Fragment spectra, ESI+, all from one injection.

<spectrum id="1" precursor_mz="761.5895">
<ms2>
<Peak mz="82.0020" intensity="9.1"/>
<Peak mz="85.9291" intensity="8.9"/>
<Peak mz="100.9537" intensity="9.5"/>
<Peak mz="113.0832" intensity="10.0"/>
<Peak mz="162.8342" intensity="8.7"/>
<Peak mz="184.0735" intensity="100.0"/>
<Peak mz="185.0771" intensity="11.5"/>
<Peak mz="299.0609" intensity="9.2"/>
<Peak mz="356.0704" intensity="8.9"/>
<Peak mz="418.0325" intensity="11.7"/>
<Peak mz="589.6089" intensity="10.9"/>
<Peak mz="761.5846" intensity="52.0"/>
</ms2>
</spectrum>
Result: Lipid PC 34:1 (C42H82NO8P, [M+H]+); chains and positions are not fixed. The selected precursor is its M+1 isotope peak. Estimated probability 0.90. The spectrum may be mixed. tR 22.6 min. CE 21.

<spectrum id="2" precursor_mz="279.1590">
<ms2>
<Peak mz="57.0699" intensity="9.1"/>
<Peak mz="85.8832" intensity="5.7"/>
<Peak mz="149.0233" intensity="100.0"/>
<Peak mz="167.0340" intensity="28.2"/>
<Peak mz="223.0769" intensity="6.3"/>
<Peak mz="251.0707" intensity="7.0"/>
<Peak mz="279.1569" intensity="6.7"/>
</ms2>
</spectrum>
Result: Tentatively MEHP, CCCCC(CC)COC(=O)c1ccccc1C(=O)O (C16H22O4, [M+H]+). Class: Benzene and substituted derivatives. Estimated probability 0.66. tR 22.7 min. CE 21.
Possible structures for C16H22O4 [M+H]+ (probability): MEHP, CCCCC(CC)COC(=O)c1ccccc1C(=O)O: 0.66; Octyl hydrogen phthalate, CCCCCCCCOC(=O)c1ccccc1C(=O)O: 0.04; none of these: 0.30
Peak formulas, by exact mass: m/z 57.0699 C4H9+; m/z 149.0233 C8H5O3+ (loss of C8H18O); m/z 167.0340 C8H7O4+ (loss of C8H16); m/z 279.1569 precursor

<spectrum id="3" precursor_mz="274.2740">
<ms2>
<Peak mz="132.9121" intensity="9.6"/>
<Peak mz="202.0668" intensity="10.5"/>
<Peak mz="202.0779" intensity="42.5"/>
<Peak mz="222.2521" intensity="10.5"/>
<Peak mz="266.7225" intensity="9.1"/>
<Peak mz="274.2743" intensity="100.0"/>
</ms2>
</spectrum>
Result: Best ion formula, uncertain: C16H36NO2+. tR 22.6 min. CE 21.

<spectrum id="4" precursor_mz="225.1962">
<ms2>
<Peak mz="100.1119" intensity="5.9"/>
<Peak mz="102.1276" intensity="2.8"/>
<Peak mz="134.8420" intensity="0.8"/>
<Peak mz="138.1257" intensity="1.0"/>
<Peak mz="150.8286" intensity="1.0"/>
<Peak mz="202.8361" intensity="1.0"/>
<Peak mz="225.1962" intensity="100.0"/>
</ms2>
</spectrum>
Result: Likely formula C13H24N2O ([M+H]+, ion C13H25N2O+). Estimated probability 0.74. tR 22.6 min. CE 21.
Possible structures for C13H24N2O [M+H]+ (probability): Dicyclohexylurea, O=C(NC1CCCCC1)NC1CCCCC1: 0.38; none of these: 0.62
Peak formulas, by exact mass: m/z 100.1119 C6H14N+ (loss of C7H11NO); m/z 102.1276 C6H16N+ (loss of C7H9NO); m/z 225.1962 precursor

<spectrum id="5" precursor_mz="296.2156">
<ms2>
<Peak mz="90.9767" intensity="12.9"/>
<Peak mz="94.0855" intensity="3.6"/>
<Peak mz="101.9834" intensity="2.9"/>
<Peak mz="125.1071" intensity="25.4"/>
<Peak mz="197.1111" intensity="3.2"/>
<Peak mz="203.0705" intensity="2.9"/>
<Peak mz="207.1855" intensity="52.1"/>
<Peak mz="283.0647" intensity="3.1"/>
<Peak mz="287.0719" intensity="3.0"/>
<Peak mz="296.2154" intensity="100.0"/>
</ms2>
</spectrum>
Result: Tentative formulas, best first: C16H30N3S+ (53% of fragment height). If right, neutral C16H29N3S, [M+H]+. Assuming C16H30N3S+: main product ions: 207.1855 C13H23N2+, 197.1111 C10H17N2S+, 125.1071 C7H13N2+. tR 22.7 min. CE 21.

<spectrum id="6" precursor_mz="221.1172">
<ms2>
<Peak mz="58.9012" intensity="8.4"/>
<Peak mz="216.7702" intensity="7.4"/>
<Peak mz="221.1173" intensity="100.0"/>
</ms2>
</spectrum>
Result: Best ion formula, uncertain: C13H17O3+. May be an in-source fragment. tR 22.7 min. CE 21.

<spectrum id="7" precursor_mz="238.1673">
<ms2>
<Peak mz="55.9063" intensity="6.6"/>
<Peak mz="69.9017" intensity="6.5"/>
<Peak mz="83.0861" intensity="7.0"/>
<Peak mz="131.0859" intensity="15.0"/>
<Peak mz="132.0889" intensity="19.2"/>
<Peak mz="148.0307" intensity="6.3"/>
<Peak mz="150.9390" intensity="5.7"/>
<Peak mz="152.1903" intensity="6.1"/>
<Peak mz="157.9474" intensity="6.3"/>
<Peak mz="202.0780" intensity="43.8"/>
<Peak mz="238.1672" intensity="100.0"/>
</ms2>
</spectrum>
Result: Composition C18H21+; not identified further. The selected precursor is its M+1 isotope peak. tR 22.6 min. CE 21.

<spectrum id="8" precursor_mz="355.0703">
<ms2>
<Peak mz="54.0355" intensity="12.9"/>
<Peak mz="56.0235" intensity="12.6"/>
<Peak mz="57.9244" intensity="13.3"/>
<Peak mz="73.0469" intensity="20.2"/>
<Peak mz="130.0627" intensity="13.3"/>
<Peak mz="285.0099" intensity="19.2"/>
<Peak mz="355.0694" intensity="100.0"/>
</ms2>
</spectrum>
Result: Reads as siloxane background ion. A better scan would help confirm this. Estimated probability 0.93. tR 22.7 min. CE 21.

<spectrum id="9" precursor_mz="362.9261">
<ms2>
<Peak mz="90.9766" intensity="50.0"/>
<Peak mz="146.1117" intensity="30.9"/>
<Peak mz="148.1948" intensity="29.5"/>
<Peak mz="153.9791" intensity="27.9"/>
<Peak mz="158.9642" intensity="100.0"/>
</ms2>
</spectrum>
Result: Reads as inorganic or metal-containing ion. Estimated probability 0.65. tR 22.7 min. CE 21.

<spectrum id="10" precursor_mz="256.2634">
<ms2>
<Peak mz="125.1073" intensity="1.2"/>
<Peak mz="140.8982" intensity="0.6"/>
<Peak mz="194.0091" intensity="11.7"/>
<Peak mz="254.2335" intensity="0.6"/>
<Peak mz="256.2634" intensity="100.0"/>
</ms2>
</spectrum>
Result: Best ion formula, uncertain: C16H34NO+. The spectrum may be mixed. tR 22.6 min. CE 21.

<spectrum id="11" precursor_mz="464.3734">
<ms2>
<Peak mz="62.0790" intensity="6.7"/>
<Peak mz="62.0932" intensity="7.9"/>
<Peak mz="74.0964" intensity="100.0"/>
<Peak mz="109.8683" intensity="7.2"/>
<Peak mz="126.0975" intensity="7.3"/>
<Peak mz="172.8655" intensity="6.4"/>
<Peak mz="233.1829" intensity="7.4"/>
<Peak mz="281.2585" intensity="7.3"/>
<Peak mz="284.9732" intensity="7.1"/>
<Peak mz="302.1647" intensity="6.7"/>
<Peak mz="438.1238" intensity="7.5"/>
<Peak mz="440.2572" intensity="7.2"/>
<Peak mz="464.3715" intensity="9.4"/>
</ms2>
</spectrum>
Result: Best ion formula, uncertain: C28H50NO4+. A better scan would help confirm this. Estimated probability 0.87. tR 22.7 min. CE 21.
Peak formulas, by exact mass: m/z 74.0964 C4H12N+; m/z 464.3715 precursor

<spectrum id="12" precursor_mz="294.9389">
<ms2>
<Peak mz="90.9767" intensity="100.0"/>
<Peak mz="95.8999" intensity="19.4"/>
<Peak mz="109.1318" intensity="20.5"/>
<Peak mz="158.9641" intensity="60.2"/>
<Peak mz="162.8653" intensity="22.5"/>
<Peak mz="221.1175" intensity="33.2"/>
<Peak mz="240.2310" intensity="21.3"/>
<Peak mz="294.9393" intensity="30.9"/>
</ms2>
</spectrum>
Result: Reads as salt cluster ion (C4H4O8Na5+). Estimated probability 0.96. tR 22.7 min. CE 21.

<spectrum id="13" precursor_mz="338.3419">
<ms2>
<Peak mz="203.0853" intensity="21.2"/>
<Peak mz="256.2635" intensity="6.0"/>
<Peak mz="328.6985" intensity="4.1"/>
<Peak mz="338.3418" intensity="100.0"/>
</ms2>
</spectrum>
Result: Best ion formula, uncertain: C22H44NO+. A better scan would help confirm this. tR 22.7 min. CE 21.

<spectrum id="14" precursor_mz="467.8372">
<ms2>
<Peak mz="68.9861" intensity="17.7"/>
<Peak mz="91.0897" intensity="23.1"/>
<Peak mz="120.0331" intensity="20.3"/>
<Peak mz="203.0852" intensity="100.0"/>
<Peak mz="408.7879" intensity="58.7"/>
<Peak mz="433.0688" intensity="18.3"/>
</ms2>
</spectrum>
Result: Reads as inorganic or metal-containing ion. A better scan would help confirm this. Estimated probability 0.78. The spectrum may be mixed. tR 22.6 min. CE 21.

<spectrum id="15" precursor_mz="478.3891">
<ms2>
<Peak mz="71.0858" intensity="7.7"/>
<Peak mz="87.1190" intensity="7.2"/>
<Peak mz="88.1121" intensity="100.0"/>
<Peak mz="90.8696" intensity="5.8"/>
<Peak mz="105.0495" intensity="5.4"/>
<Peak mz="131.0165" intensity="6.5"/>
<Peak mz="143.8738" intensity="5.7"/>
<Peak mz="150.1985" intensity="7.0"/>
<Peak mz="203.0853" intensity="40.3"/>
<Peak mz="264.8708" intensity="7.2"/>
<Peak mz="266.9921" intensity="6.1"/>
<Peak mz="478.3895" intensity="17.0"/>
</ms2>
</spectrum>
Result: Best ion formula, uncertain: C29H52NO4+. Class: Steroids and steroid derivatives. A better scan would help confirm this. Estimated probability 0.88. tR 22.6 min. CE 21.
Peak formulas, by exact mass: m/z 71.0858 C5H11+; m/z 88.1121 C5H14N+; m/z 478.3895 precursor

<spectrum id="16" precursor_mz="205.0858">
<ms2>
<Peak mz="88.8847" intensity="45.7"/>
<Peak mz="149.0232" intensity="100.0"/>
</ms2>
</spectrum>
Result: Composition C12H13O3+; not identified further. A better scan would help confirm this. Estimated probability 0.98. The spectrum may be mixed. tR 22.7 min. CE 21.
Possible structures for C12H14O4 [M+H-H2O]+ (probability): Diethyl phthalate, CCOC(=O)c1ccccc1C(=O)OCC: 0.30; Monobutyl phthalate, CCCCOC(=O)c1ccccc1C(=O)O: 0.06; none of these: 0.64
Peak formulas, by exact mass: m/z 149.0232 C8H5O3+ (loss of C4H8)

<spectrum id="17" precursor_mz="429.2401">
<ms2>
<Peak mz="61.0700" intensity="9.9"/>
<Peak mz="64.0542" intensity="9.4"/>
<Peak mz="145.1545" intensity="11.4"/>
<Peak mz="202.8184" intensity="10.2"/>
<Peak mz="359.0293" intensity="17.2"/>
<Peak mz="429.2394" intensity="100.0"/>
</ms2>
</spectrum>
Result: Reads as siloxane background ion. A better scan would help confirm this. Estimated probability 0.93. tR 22.7 min. CE 21.

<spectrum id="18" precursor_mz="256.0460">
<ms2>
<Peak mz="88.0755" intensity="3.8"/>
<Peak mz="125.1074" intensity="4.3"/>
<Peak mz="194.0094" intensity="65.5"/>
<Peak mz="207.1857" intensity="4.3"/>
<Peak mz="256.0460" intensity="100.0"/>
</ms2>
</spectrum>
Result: Composition C11H14NO2S2+; not identified further. A better scan would help confirm this. Estimated probability 0.91. The spectrum may be mixed. tR 22.6 min. CE 21.
Peak formulas, by exact mass: m/z 88.0755 C4H10NO+ (loss of C7H4OS2); m/z 194.0094 C9H8NS2+ (loss of C2H6O2); m/z 256.0460 precursor

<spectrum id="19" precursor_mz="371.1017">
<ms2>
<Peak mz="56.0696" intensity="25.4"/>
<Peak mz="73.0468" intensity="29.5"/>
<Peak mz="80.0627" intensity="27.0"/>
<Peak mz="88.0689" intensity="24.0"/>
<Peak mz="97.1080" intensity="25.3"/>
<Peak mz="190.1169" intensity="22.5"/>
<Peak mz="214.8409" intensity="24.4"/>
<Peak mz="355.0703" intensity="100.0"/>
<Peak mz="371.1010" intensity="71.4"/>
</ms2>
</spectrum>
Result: Reads as siloxane background ion. A better scan would help confirm this. Estimated probability 0.93. tR 22.6 min. CE 21.

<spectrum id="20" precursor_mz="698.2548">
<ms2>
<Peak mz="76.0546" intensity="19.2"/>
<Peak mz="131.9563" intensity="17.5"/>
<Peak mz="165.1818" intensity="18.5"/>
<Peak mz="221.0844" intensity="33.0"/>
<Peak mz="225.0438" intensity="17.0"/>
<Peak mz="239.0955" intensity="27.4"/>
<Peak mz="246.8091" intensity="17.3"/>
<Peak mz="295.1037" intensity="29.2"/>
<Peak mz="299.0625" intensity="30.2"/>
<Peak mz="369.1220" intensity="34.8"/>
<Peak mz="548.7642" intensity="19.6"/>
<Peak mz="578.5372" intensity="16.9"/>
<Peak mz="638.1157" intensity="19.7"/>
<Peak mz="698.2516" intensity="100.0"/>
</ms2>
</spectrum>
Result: Reads as siloxane background ion. A better scan would help confirm this. Estimated probability 0.93. tR 22.6 min. CE 21.

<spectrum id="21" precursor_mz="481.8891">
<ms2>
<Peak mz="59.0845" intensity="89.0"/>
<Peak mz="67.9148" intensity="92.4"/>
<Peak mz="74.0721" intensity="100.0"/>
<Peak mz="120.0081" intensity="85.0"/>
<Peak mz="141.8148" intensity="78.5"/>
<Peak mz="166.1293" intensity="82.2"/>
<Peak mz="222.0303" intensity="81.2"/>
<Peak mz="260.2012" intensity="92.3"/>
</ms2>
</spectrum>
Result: Reads as inorganic or metal-containing ion. A better scan would help confirm this. Estimated probability 0.78. The spectrum may be mixed. tR 22.6 min. CE 21.

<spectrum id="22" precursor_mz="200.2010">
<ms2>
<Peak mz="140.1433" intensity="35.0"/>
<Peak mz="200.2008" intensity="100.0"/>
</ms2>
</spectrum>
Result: Likely formula C12H25NO ([M+H]+, ion C12H26NO+). Estimated probability 0.74. tR 22.7 min. CE 21.
Peak formulas, by exact mass: m/z 140.1433 C9H18N+ (loss of C3H8O); m/z 200.2008 precursor

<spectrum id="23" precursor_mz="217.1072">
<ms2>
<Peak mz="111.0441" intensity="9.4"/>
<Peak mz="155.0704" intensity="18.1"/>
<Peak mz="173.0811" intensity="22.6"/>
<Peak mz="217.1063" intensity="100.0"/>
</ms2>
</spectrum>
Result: Best ion formula, uncertain: C10H17O5+. The call may need more than this one scan. Estimated probability 0.78. tR 22.7 min. CE 21.
Possible structures (probability): bis(2-hydroxyethyl) hexanedioate, O=C(CCCCC(=O)OCCO)OCCO as [M+H-H2O]+: 0.10; Lactone G (AA-DEG), O=C1CCCCC(=O)OCCOCCO1 as [M+H]+: 0.10; 6-[2-(2-hydroxyethoxy)ethoxy]-6-oxohexanoic acid, O=C(O)CCCCC(=O)OCCOCCO as [M+H-H2O]+: 0.07; none of these: 0.73
Peak formulas, by exact mass: m/z 111.0441 C6H7O2+ (loss of C4H10O3); m/z 155.0704 C8H11O3+ (loss of C2H6O2); m/z 173.0811 C8H13O4+ (loss of C2H4O); m/z 217.1063 precursor

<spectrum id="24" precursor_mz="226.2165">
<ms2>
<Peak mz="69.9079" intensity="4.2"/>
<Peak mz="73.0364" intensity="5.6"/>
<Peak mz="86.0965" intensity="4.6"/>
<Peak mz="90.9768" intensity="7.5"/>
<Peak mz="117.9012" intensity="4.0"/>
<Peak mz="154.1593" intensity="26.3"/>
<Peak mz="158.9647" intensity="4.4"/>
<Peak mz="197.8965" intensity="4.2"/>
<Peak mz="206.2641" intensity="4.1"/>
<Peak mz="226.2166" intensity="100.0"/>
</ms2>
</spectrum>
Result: Composition C14H28NO+; not identified further. A better scan would help confirm this. The spectrum may be mixed. tR 22.7 min. CE 21.

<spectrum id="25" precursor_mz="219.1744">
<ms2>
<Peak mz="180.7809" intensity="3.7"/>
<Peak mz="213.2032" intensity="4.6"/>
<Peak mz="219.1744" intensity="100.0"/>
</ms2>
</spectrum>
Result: Best ion formula, uncertain: C15H23O+. A better scan would help confirm this. tR 22.7 min. CE 21.

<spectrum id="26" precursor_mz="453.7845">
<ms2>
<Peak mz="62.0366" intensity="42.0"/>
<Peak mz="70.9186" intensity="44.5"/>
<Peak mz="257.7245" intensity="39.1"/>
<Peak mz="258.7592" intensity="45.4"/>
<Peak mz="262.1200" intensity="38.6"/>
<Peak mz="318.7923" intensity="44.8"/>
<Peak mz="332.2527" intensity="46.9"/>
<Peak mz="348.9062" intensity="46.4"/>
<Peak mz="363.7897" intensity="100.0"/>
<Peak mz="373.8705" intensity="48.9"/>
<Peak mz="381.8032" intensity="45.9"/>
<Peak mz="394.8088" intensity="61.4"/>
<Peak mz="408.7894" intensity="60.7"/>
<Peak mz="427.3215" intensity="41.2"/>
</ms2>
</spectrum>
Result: Reads as inorganic or metal-containing ion. Estimated probability 0.65. The spectrum may be mixed. tR 22.7 min. CE 21.

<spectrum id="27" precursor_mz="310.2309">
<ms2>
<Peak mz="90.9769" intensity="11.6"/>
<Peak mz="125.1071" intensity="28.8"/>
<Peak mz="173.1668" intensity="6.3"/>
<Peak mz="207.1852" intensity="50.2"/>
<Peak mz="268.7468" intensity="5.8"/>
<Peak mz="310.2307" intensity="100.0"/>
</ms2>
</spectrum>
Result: Best ion formula, uncertain: C17H32N3S+. Estimated probability 0.56. tR 22.6 min. CE 21.
Possible structures for C17H31N3S [M+H]+ (probability): N,N'-dicyclohexylthiomorpholine-4-carboximidamide, C1CCC(N=C(NC2CCCCC2)N2CCSCC2)CC1: 0.46; none of these: 0.54
Peak formulas, by exact mass: m/z 125.1071 C7H13N2+ (loss of C10H19NS); m/z 207.1852 C13H23N2+ (loss of C4H9NS); m/z 310.2307 precursor

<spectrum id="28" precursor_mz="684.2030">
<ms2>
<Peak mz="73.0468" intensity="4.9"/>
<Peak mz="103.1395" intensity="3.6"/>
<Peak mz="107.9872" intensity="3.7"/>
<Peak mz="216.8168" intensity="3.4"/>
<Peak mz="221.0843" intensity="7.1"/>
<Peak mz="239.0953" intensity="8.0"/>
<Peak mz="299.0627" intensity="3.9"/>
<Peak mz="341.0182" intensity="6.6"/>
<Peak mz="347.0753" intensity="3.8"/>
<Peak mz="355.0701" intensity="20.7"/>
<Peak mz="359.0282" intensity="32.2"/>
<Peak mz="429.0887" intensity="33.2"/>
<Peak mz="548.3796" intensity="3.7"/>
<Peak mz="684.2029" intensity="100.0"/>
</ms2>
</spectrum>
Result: Reads as siloxane background ion. Estimated probability 0.95. tR 22.7 min. CE 21.

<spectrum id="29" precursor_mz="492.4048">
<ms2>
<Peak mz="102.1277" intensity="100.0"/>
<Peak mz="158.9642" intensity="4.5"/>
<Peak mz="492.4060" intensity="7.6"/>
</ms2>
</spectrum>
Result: [M+H]+ of C30H53NO4; a weak lead is CCCCCCNC(=O)CCC(C)C1CCC2C3C(O)CC4CC(O)CCC4(C)C3CC(O)C12C or something close to it. A better scan would help confirm this. Estimated probability 0.67. tR 22.7 min. CE 21.
Possible structures for C30H53NO4 [M+H]+ (probability): CCCCCCNC(=O)CCC(C)C1CCC2C3C(O)CC4CC(O)CCC4(C)C3CC(O)C12C: 0.36; CCCCCCNC(=O)CCC(C)C1CCC2C3C(O)C(O)C4CC(O)CCC4(C)C3CCC12C (in silico): 0.05; none of these: 0.59
Peak formulas, by exact mass: m/z 102.1277 C6H16N+; m/z 492.4060 precursor

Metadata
Organism or sample type: Homo sapiens; human cytomegalovirus
Acquired on: Thermo Orbitrap Exploris 240
Study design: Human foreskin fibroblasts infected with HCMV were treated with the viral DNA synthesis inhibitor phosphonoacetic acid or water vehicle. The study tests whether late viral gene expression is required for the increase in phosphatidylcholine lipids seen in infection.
This injection: strain: primary human foreskin fibroblasts (HFF); treatment: HCMV infection with vehicle (water); time: 72 hours post infection; method: positive mode, reversed phase C18; material: cultured primary fibroblast cells
Study: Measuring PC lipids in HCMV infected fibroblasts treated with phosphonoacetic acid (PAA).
